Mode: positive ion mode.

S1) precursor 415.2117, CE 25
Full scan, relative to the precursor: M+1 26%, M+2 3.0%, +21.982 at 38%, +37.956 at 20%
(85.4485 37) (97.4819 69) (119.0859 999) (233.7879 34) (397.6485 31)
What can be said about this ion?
Ion formula C24H31O6+; adduct and structure open. Estimated probability 0.90. Eluted at 3 s.
Ranked candidates for C24H30O6 [M+H]+: Dimethyldibenzylidene sorbitol, Cc1ccc(C2OC3COC(c4ccc(C)c(C)c4)OC3C(C(O)CO)O2)cc1C 0.28 | CCc1ccc(C2OC3COC(c4ccc(CC)cc4)OC3C(C(O)CO)O2)cc1 0.09 | none of these 0.63
Peaks: 119.0859: C9H11+

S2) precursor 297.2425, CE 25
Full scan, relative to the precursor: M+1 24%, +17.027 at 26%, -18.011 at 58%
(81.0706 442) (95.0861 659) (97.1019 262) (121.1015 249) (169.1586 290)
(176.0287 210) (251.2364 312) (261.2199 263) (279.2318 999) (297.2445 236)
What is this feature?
Ion formula C18H33O3+; adduct and structure open. This scan alone may not settle the call. Estimated probability 0.97. Eluted at 4 s.
Peaks: 297.2445: C18H33O3+ (precursor) | 169.1586: C11H21O+ | 121.1015: C9H13+ | 97.1019: C7H13+ | 95.0861: C7H11+ | 81.0706: C6H9+

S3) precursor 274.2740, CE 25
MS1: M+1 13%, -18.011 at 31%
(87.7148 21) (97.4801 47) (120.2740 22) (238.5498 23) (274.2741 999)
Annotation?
Best ion formula, uncertain: C16H36NO2+. This scan alone may not settle the call. Eluted at 4 s.

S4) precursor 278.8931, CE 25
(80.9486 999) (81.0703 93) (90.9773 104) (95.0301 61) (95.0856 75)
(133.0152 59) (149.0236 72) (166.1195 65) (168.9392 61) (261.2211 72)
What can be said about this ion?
Likely inorganic or metal-containing ion. This scan alone may not settle the call. Estimated probability 0.78. The spectrum may be mixed. Eluted at 5 s.

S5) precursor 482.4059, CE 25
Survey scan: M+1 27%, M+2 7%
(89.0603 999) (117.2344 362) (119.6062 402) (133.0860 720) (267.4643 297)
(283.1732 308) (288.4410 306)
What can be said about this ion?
C25H56NO7+; most likely C25H52O7 as [M+NH4]+. No structure assigned. Likely class: Organooxygen compounds. Estimated probability 0.92. Eluted at 5 s.
Ranked candidates for C25H52O7 [M+NH4]+: CCCCCCCCCCCCCOCCOCCOCCOCCOCCOCCO 0.28 | CCCCCCCCCCCC(C)OCCOCCOCCOCCOCCOCCO (in silico) 0.06 | none of these 0.66

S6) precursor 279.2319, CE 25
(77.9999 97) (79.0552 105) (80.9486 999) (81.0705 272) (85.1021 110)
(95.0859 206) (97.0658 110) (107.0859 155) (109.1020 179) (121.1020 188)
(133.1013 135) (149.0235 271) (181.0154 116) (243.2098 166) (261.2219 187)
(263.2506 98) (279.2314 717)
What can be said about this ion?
Low-mass fragments fit 133.1013 C10H13+, 121.1020 C9H13+, 109.1020 C8H13+, 107.0859 C8H11+, 97.0658 C6H9O+, 95.0859 C7H11+, 85.1021 C6H13+, 81.0705 C6H9+, 79.0552 C6H7+. The spectrum may be mixed. Eluted at 6 s.

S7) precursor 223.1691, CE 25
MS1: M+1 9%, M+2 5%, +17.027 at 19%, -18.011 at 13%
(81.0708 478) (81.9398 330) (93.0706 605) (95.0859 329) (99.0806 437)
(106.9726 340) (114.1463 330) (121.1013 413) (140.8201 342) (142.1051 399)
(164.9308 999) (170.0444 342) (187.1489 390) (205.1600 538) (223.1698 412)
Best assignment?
Best ion formula, uncertain: C14H23O2+. Estimated probability 0.62. Eluted at 6 s.
Ranked candidates for C14H22O2 [M+H]+: R-cucujolide V, CC1CCCC=CCC=CCCCC(=O)O1 0.21 | CC(C)=CCCC1(C)C(=O)C2(C)CCC1O2 0.08 | 2-ethenyl-2,7,8-trimethyl-1-oxaspiro[4.5]decan-6-one, C=CC1(C)CCC2(CCC(C)C(C)C2=O)O1 0.07 | CC1CCC2(O)C(=O)CCC3C(C12)C3(C)C 0.04 | none of these 0.60
Peaks: 223.1698: C14H23O2+ (precursor) | 205.1600: C14H21O+ (H2O lost) | 187.1489: C14H19+ (2 H2O lost) | 121.1013: C9H13+ | 99.0806: C6H11O+ | 95.0859: C7H11+ | 93.0706: C7H9+ | 81.0708: C6H9+

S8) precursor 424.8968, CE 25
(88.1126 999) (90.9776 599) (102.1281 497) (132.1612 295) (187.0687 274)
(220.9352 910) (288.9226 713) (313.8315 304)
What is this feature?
Likely inorganic or metal-containing ion. Estimated probability 0.80. The spectrum may be mixed. Eluted at 7 s.

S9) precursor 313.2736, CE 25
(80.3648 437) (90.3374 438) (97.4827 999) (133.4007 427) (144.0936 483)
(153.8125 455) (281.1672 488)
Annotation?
Best ion formula, uncertain: C19H37O3+. This scan alone may not settle the call. Some main peaks are unassigned, so the spectrum may be mixed. The spectrum may be mixed. Eluted at 8 s.

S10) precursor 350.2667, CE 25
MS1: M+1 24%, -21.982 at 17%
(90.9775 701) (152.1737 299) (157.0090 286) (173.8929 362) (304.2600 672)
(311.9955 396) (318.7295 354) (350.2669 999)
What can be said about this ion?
Best ion formula, uncertain: C19H37NNaO3+. This scan alone may not settle the call. Eluted at 8 s.

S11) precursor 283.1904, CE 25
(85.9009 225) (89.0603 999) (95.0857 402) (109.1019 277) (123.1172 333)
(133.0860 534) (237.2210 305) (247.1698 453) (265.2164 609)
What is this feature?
Best ion formula, uncertain: C16H27O4+. This scan alone may not settle the call. Estimated probability 0.83. The spectrum may be mixed. Eluted at 8 s.
Peaks: 247.1698: C16H23O2+ (2 H2O lost) | 123.1172: C9H15+ | 109.1019: C8H13+ | 95.0857: C7H11+

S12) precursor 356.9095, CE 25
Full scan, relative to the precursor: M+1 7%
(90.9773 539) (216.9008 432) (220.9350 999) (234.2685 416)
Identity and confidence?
Likely inorganic or metal-containing ion. Estimated probability 0.65. Eluted at 8 s.

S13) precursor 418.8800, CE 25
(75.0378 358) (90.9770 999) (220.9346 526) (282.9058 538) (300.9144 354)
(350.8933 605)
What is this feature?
Likely inorganic or metal-containing ion. Estimated probability 0.80. Eluted at 9 s.

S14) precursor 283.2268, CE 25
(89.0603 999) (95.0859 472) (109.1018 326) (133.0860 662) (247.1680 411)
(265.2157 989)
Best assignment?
Best ion formula, uncertain: C17H31O3+. Estimated probability 0.74. The spectrum may be mixed. Eluted at 10 s.
Peaks: 109.1018: C8H13+ | 95.0859: C7H11+

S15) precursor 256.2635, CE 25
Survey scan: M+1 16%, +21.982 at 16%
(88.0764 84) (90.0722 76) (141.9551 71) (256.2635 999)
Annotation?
Ion formula C16H34NO+; adduct and structure open. Eluted at 10 s.

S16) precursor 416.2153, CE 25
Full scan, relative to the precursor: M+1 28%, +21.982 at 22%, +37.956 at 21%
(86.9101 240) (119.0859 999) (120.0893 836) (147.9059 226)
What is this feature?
Ion formula C24H31O6+; adduct and structure open. What was isolated is the M+1 isotope of that ion. Eluted at 10 s.

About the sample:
Sample origin: Homo sapiens
Mass spectrometer: Thermo Q Exactive Orbitrap
Medium: DMEM with 10% fetal bovine serum
Strain: RCC4
Genotype: STBD1 knockdown (shSTBD1)
Extract: methanol-chloroform lipid extraction
Material: renal cancer cells
Method: positive ion mode
Title: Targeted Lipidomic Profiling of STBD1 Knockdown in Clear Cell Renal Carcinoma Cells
